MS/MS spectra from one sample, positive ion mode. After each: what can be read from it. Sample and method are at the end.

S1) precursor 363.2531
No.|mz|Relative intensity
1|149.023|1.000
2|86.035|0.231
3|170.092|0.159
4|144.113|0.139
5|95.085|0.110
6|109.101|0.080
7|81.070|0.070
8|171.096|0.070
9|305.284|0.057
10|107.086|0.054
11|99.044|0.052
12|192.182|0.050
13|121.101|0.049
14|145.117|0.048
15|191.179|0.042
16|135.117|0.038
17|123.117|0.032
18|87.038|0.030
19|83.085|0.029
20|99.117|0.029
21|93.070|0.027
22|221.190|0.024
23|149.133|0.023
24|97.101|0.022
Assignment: Likely formula C22H34O4 ([M+H]+, ion C22H35O4+). Estimated probability 0.85. tR 11.5 min.
Peak assignments: 81.070 C6H9+; 95.085 C7H11+; 99.044 C5H7O2+; 107.086 C8H11+; 109.101 C8H13+; 149.023 C8H5O3+; 191.179 C14H23+

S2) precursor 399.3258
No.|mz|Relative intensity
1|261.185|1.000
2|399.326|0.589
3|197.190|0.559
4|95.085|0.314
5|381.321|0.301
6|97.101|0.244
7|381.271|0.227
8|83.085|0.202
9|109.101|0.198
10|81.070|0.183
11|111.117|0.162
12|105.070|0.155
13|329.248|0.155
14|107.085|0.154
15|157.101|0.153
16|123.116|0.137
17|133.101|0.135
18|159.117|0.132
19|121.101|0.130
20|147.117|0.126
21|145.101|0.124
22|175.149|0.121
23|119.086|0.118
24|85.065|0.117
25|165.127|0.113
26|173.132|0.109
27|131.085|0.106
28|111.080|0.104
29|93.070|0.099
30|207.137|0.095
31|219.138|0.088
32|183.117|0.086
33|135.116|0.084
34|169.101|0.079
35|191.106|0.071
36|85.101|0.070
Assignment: Ion formula probably C27H43O2+. Estimated probability 0.86. tR 11.5 min.
Peak assignments: 81.070 C6H9+; 83.085 C6H11+; 85.065 C5H9O+; 85.101 C6H13+; 93.070 C7H9+; 95.085 C7H11+; 97.101 C7H13+; 105.070 C8H9+; 107.085 C8H11+; 109.101 C8H13+; 111.080 C7H11O+; 111.117 C8H15+; 119.086 C9H11+; 123.116 C9H15+; 131.085 C10H11+; 135.116 C10H15+; 147.117 C11H15+; 157.101 C12H13+; 159.117 C12H15+; 165.127 C11H17O+; 169.101 C13H13+; 173.132 C13H17+; 175.149 C13H19+; 183.117 C14H15+; 191.106 C12H15O2+; 197.190 C13H25O+; 207.137 C13H19O2+; 219.138 C14H19O2+; 261.185 C17H25O2+; 329.248 C22H33O2+ (loss of C5H10); 399.326 C27H43O2+ (precursor)

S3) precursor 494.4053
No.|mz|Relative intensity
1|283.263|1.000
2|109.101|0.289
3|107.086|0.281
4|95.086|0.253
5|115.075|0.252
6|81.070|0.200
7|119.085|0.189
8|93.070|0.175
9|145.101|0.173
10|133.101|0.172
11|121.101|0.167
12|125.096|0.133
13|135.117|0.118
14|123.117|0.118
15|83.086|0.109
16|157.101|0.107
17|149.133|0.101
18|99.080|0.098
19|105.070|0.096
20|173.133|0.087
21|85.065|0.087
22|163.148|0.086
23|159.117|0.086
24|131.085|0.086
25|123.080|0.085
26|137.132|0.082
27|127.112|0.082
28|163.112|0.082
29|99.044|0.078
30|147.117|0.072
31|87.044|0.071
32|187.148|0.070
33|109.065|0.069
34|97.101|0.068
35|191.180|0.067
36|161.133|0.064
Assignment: Likely formula C26H52O7 ([M+NH4]+, ion C26H56NO7+). Estimated probability 0.88. tR 11.5 min.
Structure candidates for C26H52O7 [M+NH4]+, most likely first: CCCCCCCCCCCCCCCC(=O)OCCOCCOCCOCCOCCO, p=46%; not listed, p=54%
Peak assignments: 81.070 C6H9+; 83.086 C6H11+; 85.065 C5H9O+; 87.044 C4H7O2+; 93.070 C7H9+; 95.086 C7H11+; 97.101 C7H13+; 99.044 C5H7O2+; 99.080 C6H11O+; 105.070 C8H9+; 107.086 C8H11+; 109.065 C7H9O+; 109.101 C8H13+; 115.075 C6H11O2+; 119.085 C9H11+; 123.117 C9H15+; 125.096 C8H13O+; 127.112 C8H15O+; 131.085 C10H11+; 135.117 C10H15+; 137.132 C10H17+; 147.117 C11H15+; 149.133 C11H17+; 157.101 C12H13+; 159.117 C12H15+; 161.133 C12H17+; 163.112 C11H15O+; 163.148 C12H19+; 173.133 C13H17+; 187.148 C14H19+; 191.180 C14H23+

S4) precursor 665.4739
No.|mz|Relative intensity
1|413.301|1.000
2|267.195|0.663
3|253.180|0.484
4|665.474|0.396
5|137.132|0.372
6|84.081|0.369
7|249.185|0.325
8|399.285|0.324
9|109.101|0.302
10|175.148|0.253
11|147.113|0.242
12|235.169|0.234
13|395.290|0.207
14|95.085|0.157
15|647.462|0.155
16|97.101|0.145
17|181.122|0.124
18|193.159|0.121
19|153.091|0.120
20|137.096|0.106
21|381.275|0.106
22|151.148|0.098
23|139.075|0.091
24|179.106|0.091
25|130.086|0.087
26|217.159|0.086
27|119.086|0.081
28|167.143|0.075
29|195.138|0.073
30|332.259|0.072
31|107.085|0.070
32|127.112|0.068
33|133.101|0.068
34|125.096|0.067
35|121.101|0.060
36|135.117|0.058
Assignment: Likely formula C37H64N2O8 ([M+H]+, ion C37H65N2O8+). Estimated probability 0.84. tR 11.5 min.
Peak assignments: 84.081 C5H10N+; 95.085 C7H11+; 97.101 C7H13+; 107.085 C8H11+; 109.101 C8H13+; 119.086 C9H11+; 125.096 C8H13O+; 127.112 C8H15O+; 130.086 C6H12NO2+; 135.117 C10H15+; 137.096 C9H13O+; 137.132 C10H17+; 139.075 C8H11O2+; 147.113 C6H15N2O2+; 151.148 C11H19+; 153.091 C9H13O2+; 167.143 C11H19O+; 175.148 C13H19+; 179.106 C11H15O2+; 181.122 C11H17O2+; 193.159 C13H21O+; 195.138 C12H19O2+; 217.159 C15H21O+; 235.169 C15H23O2+; 249.185 C16H25O2+; 253.180 C15H25O3+; 267.195 C16H27O3+; 332.259 C21H34NO2+; 381.275 C21H37N2O4+; 395.290 C22H39N2O4+; 399.285 C21H39N2O5+; 413.301 C22H41N2O5+; 647.462 C37H63N2O7+ (loss of H2O); 665.474 C37H65N2O8+ (precursor)

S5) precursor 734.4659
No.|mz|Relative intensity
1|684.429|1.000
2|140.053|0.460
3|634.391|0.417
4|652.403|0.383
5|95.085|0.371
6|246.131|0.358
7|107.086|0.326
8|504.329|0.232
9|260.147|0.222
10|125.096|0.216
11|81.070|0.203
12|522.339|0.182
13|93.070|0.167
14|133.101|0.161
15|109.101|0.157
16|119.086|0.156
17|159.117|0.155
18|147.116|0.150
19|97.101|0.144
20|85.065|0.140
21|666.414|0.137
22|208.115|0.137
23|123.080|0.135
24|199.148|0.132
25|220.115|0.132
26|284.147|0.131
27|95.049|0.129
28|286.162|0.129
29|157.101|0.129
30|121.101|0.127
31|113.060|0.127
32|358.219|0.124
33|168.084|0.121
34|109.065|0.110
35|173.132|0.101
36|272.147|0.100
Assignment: By mass alone: 173.132 C13H17+, 159.117 C12H15+, 157.101 C12H13+, 147.116 C11H15+, 125.096 C8H13O+, 119.086 C9H11+, 113.060 C6H9O2+, 109.101 C8H13+, 109.065 C7H9O+, 107.086 C8H11+, 97.101 C7H13+, 95.085 C7H11+, 95.049 C6H7O+, 93.070 C7H9+, 85.065 C5H9O+, 81.070 C6H9+. tR 11.5 min.

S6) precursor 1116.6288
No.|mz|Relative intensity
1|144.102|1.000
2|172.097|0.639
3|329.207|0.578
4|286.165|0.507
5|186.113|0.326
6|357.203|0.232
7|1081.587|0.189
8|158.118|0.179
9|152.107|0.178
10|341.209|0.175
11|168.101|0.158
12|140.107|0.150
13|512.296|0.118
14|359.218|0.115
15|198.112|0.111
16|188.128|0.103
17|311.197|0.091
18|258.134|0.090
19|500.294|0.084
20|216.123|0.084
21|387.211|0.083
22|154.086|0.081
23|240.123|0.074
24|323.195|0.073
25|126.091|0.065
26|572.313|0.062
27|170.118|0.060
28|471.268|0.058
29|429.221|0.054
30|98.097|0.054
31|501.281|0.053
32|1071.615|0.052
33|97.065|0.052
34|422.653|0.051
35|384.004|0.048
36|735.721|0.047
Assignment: By mass alone: 172.097 C8H14NO3+, 170.118 C9H16NO2+, 158.118 C8H16NO2+, 154.086 C8H12NO2+, 152.107 C9H14NO+, 144.102 C7H14NO2+, 140.107 C8H14NO+, 126.091 C7H12NO+, 98.097 C6H12N+, 97.065 C6H9O+. tR 11.7 min.

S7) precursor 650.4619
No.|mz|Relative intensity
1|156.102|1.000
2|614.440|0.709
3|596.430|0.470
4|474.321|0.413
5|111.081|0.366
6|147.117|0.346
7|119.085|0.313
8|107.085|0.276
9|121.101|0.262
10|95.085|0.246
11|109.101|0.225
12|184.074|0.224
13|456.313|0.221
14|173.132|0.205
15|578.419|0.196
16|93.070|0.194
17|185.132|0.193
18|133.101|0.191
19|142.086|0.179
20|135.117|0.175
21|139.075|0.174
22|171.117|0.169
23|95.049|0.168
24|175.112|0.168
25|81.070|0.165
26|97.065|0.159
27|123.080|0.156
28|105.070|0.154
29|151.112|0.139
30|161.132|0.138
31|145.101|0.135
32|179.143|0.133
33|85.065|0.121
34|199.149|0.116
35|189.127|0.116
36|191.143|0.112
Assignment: Ion formula probably C37H64NO8+. Estimated probability 0.84. tR 11.8 min.
Peak assignments: 81.070 C6H9+; 85.065 C5H9O+; 93.070 C7H9+; 95.049 C6H7O+; 95.085 C7H11+; 97.065 C6H9O+; 105.070 C8H9+; 107.085 C8H11+; 109.101 C8H13+; 111.081 C7H11O+; 119.085 C9H11+; 135.117 C10H15+; 139.075 C8H11O2+; 142.086 C7H12NO2+; 147.117 C11H15+; 151.112 C10H15O+; 156.102 C8H14NO2+; 161.132 C12H17+; 171.117 C13H15+; 173.132 C13H17+; 175.112 C12H15O+; 179.143 C12H19O+; 184.074 C9H12O4+•; 185.132 C14H17+; 189.127 C13H17O+; 191.143 C13H19O+; 199.149 C15H19+; 474.321 C28H44NO5+; 578.419 C37H56NO4+ (loss of H8O4); 596.430 C37H58NO5+ (loss of 3 H2O); 614.440 C37H60NO6+ (loss of 2 H2O)

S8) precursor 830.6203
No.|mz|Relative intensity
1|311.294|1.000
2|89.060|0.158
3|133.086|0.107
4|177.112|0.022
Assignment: [M+NH4]+ of C42H84O14; probably CCCCCCCCCCCCCCCCCC(=O)OCCOCCOCCOCCOCCOCCOCCOCCOCCOCCOCCOCCO or a near isomer. Estimated probability 0.73. tR 11.9 min.
Structure candidates for C42H84O14 [M+NH4]+, most likely first: CCCCCCCCCCCCCCCCCC(=O)OCCOCCOCCOCCOCCOCCOCCOCCOCCOCCOCCOCCO, p=73%; not listed, p=27%
Peak assignments: 89.060 C4H9O2+; 311.294 C20H39O2+

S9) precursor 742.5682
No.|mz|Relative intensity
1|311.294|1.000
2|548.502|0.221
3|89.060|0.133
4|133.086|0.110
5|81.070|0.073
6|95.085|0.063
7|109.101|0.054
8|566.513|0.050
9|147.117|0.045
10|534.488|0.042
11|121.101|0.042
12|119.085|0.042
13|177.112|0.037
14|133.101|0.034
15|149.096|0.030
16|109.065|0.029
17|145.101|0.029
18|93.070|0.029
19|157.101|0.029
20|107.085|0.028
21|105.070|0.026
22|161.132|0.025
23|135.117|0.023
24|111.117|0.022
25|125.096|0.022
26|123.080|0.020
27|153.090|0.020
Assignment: Ion formula probably C38H80NO12+. Estimated probability 0.58. tR 11.9 min.
Peak assignments: 81.070 C6H9+; 89.060 C4H9O2+; 95.085 C7H11+; 109.101 C8H13+; 119.085 C9H11+; 147.117 C11H15+; 311.294 C20H39O2+; 548.502 C35H66NO3+; 566.513 C35H68NO4+

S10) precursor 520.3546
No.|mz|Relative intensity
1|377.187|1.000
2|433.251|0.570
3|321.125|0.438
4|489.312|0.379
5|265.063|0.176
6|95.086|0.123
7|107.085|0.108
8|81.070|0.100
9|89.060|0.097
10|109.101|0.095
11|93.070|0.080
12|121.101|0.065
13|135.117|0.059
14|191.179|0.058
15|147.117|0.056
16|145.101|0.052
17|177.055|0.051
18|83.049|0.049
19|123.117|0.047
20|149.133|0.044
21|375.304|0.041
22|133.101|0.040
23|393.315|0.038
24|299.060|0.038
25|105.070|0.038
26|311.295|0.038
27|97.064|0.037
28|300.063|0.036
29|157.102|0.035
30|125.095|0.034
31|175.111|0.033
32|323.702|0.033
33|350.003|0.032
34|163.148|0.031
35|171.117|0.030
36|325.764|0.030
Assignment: Tentative formulas, best first: C30H51NO4P+, score 0.28. Mass differences fit CH5N to 489.312. By mass alone: 147.117 C11H15+, 135.117 C10H15+, 109.101 C8H13+, 107.085 C8H11+, 95.086 C7H11+, 93.070 C7H9+, 89.060 C4H9O2+, 81.070 C6H9+. tR 12.0 min.

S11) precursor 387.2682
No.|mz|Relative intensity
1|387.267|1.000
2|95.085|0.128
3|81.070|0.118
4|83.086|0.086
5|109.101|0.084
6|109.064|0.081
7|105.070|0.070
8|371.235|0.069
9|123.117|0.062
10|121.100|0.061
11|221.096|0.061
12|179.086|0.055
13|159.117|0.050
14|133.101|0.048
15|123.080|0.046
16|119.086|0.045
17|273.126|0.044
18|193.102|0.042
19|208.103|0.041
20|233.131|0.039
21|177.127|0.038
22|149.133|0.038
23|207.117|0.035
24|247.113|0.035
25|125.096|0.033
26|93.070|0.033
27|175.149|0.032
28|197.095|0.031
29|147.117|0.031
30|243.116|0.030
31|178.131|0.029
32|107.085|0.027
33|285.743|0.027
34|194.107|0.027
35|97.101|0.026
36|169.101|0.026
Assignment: Tentative formulas, best first: C28H35O+, score 0.62. Assuming C28H35O+: assigned ions: 243.116 C19H15+, 221.096 C16H13O+, 207.117 C16H15+, 197.095 C14H13O+, 193.102 C15H13+, 179.086 C14H11+, 177.127 C12H17O+, 175.149 C13H19+, 169.101 C13H13+, 159.117 C12H15+, 149.133 C11H17+, 147.117 C11H15+, 125.096 C8H13O+, 123.117 C9H15+, 119.086 C9H11+, 109.101 C8H13+, 109.064 C7H9O+, 107.085 C8H11+, 105.070 C8H9+, 97.101 C7H13+, 95.085 C7H11+, 93.070 C7H9+, 83.086 C6H11+, 81.070 C6H9+. tR 12.0 min.

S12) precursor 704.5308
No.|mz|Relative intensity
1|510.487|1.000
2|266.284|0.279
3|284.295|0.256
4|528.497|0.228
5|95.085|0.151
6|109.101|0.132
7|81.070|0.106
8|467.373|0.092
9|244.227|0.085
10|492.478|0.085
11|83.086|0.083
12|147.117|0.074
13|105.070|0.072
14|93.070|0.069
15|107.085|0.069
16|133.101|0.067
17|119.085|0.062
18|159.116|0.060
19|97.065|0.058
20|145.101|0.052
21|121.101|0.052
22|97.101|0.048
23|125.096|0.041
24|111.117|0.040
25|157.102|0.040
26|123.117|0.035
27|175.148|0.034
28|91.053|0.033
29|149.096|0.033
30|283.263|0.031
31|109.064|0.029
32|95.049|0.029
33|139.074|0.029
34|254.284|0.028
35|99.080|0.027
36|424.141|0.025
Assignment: [M+H]+ of C38H73NO10; a weak lead is Alpha-Galactouronosylceramide II, CCCCCCCCCCCCCCCC(O)C(COC1OC(C(=O)O)C(O)C(O)C1O)NC(=O)C(O)CCCCCCCCCCCC or something close to it. Estimated probability 0.65. tR 12.2 min.
Structure candidates for C38H73NO10 [M+H]+, most likely first: Alpha-Galactouronosylceramide II, CCCCCCCCCCCCCCCC(O)C(COC1OC(C(=O)O)C(O)C(O)C1O)NC(=O)C(O)CCCCCCCCCCCC, p=65%; not listed, p=35%
Peak assignments: 81.070 C6H9+; 83.086 C6H11+; 93.070 C7H9+; 95.085 C7H11+; 97.065 C6H9O+; 97.101 C7H13+; 105.070 C8H9+; 107.085 C8H11+; 109.101 C8H13+; 111.117 C8H15+; 119.085 C9H11+; 125.096 C8H13O+; 147.117 C11H15+; 159.116 C12H15+; 244.227 C14H30NO2+; 266.284 C18H36N+; 284.295 C18H38NO+; 467.373 C28H51O5+; 492.478 C32H62NO2+; 510.487 C32H64NO3+; 528.497 C32H66NO4+

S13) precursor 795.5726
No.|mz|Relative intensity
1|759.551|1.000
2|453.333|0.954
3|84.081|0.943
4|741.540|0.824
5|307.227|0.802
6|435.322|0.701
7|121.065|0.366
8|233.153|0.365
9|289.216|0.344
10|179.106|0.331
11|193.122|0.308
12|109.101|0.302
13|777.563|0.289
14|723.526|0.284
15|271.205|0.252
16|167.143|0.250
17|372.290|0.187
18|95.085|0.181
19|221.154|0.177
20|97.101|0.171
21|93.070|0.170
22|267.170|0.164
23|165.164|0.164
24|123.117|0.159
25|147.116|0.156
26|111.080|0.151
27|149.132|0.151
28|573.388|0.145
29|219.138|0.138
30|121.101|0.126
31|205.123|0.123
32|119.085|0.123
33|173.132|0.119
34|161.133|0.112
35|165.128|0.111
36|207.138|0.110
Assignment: Mass differences fit H2O to 777.563, 2 H2O to 759.551, 3 H2O to 741.540. By mass alone: 173.132 C13H17+, 167.143 C11H19O+, 165.164 C12H21+, 161.133 C12H17+, 149.132 C11H17+, 123.117 C9H15+, 121.065 C8H9O+, 119.085 C9H11+, 111.080 C7H11O+, 109.101 C8H13+, 97.101 C7H13+, 95.085 C7H11+, 93.070 C7H9+, 84.081 C5H10N+. tR 12.2 min.

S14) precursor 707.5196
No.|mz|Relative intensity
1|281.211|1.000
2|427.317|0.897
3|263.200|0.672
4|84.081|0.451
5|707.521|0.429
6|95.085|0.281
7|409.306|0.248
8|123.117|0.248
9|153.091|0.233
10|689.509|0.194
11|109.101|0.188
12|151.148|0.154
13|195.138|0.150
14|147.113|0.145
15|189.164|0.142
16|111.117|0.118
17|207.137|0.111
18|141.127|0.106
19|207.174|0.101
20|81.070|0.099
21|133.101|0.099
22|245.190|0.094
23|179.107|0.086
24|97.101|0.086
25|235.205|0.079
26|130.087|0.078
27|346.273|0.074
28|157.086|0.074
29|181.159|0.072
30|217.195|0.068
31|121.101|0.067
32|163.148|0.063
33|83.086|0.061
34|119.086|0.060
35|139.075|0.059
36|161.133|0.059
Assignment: Likely formula C40H70N2O8 ([M+H]+, ion C40H71N2O8+). Estimated probability 0.82. tR 12.3 min.
Peak assignments: 81.070 C6H9+; 83.086 C6H11+; 84.081 C5H10N+; 95.085 C7H11+; 97.101 C7H13+; 109.101 C8H13+; 111.117 C8H15+; 119.086 C9H11+; 123.117 C9H15+; 130.087 C6H12NO2+; 139.075 C8H11O2+; 141.127 C9H17O+; 147.113 C6H15N2O2+; 151.148 C11H19+; 153.091 C9H13O2+; 157.086 C8H13O3+; 161.133 C12H17+; 163.148 C12H19+; 179.107 C11H15O2+; 181.159 C12H21O+; 189.164 C14H21+; 195.138 C12H19O2+; 207.137 C13H19O2+; 207.174 C14H23O+; 217.195 C16H25+; 235.205 C16H27O+; 245.190 C17H25O+; 263.200 C17H27O2+; 281.211 C17H29O3+; 346.273 C22H36NO2+; 409.306 C23H41N2O4+; 427.317 C23H43N2O5+; 689.509 C40H69N2O7+ (loss of H2O); 707.521 C40H71N2O8+ (precursor)

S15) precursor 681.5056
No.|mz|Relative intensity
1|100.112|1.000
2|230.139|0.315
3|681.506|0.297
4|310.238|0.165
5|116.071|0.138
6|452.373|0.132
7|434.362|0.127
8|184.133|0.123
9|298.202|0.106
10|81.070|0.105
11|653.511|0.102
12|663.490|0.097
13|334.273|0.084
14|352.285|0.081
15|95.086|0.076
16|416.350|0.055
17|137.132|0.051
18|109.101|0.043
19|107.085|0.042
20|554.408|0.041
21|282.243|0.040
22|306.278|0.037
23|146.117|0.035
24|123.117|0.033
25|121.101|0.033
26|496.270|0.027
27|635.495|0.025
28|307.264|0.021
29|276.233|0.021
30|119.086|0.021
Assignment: Tentative formulas, best first: C38H69N2O8+, score 0.40. Mass differences fit CO to 653.511. By mass alone: 137.132 C10H17+, 116.071 C5H10NO2+, 100.112 C6H14N+, 95.086 C7H11+, 81.070 C6H9+. tR 12.4 min.

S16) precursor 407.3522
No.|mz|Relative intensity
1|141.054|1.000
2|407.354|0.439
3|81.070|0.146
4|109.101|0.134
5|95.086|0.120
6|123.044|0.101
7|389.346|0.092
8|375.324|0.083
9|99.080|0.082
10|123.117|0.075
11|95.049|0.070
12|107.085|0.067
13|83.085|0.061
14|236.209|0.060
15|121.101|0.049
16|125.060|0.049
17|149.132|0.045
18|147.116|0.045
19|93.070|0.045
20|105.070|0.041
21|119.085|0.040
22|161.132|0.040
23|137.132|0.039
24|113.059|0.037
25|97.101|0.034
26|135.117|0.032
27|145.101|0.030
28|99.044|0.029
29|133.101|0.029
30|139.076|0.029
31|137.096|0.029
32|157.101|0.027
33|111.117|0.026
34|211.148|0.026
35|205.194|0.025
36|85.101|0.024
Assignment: Likely formula C26H46O3 ([M+H]+, ion C26H47O3+). Estimated probability 0.80. tR 12.5 min.
Structure candidates for C26H46O3 [M+H]+, most likely first: 2-heptadecyl-4-hydroxy-2,3,4,6,7,8-hexahydrochromen-5-one, CCCCCCCCCCCCCCCCCC1CC(O)C2=C(CCCC2=O)O1, p=11%; CC(C)CCCC(C)CCCC(C)CCCC1(C)CCC2=C(CCC(O)C2=O)O1 (in silico), p=7%; 3-henicos-1-enyloxane-2,6-dione, CCCCCCCCCCCCCCCCCCCC=CC1CCC(=O)OC1=O, p=3%; not listed, p=79%
Peak assignments: 81.070 C6H9+; 83.085 C6H11+; 93.070 C7H9+; 95.049 C6H7O+; 95.086 C7H11+; 99.080 C6H11O+; 105.070 C8H9+; 107.085 C8H11+; 109.101 C8H13+; 123.044 C7H7O2+; 123.117 C9H15+; 125.060 C7H9O2+; 141.054 C7H9O3+; 147.116 C11H15+; 149.132 C11H17+; 407.354 C26H47O3+ (precursor)

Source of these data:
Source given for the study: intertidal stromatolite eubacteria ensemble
Instrument: Q Exactive
Material: pool water (dissolved organic matter)
Method: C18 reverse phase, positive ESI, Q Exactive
Site: S7
Extract: methanol (100%)
Setting: stromatolite barrage pool
Study: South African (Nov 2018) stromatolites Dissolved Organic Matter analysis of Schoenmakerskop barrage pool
